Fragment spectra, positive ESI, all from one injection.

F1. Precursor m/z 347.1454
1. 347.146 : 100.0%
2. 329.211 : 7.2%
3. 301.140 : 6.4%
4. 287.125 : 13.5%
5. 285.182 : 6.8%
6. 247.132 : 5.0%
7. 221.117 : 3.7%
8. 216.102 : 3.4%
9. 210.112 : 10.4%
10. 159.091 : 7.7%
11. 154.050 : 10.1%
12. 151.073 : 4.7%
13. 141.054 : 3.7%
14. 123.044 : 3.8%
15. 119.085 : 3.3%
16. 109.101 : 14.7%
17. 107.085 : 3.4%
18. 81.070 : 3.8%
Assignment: Losses from the precursor: CH2O2 to 301.140, C2H4O2 to 287.125. By mass alone: 154.050 C7H8NO3+, 141.054 C7H9O3+, 123.044 C7H7O2+, 119.085 C9H11+, 109.101 C8H13+, 107.085 C8H11+, 81.070 C6H9+. Ranked ion formulas (unconfirmed): C15H27N2O3S2+ 0.27. It comes off at 250 s.

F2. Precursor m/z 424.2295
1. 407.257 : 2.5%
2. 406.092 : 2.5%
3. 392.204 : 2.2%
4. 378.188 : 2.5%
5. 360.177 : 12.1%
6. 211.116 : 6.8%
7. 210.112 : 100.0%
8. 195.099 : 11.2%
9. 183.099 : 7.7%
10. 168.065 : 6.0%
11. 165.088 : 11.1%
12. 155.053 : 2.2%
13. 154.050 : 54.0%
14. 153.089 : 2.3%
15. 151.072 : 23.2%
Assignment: Best ion formula, uncertain: C20H35NNaO7+. Another ion of the same compound would help confirm this. Confidence 0.67. It comes off at 252 s.
Peak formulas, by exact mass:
  m/z 210.112 C11H16NO3+
  m/z 195.099 C9H16NaO3+
  m/z 183.099 C8H16NaO3+
  m/z 168.065 C8H10NO3+
  m/z 165.088 C8H14NaO2+
  m/z 154.050 C7H8NO3+
  m/z 151.072 C7H12NaO2+

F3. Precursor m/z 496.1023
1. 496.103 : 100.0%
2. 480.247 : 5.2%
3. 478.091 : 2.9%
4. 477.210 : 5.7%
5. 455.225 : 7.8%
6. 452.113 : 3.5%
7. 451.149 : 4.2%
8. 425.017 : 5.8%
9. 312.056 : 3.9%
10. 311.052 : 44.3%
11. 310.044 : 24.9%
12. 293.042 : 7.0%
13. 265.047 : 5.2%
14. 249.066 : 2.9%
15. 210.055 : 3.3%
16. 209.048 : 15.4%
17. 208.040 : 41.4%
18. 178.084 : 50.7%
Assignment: Best ion formula, uncertain: C23H23NNaO8S+. Confidence 0.59. It comes off at 252 s.
Peak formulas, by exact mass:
  m/z 496.103 precursor
  m/z 478.091 C23H21NNaO7S+ loss of H2O
  m/z 452.113 C22H23NNaO6S+ loss of CO2
  m/z 425.017 C18H12NNaO8S+•
  m/z 265.047 C14H10NaO4+
  m/z 209.048 C7H13O5S+
  m/z 208.040 C8H11NNaO2S+
  m/z 178.084 C8H13NNaO2+

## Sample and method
Organism or sample type: Alternaria
Mass spectrometer: Q Exactive
Study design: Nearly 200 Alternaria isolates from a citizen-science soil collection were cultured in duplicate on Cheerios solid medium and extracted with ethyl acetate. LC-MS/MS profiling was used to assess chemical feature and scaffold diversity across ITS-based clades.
Time: 3 weeks
Method: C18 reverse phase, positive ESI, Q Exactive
Material: fungal culture extract
Extract: ethyl acetate
Data set: Chemical and Genetic Fungal Diversity
Repository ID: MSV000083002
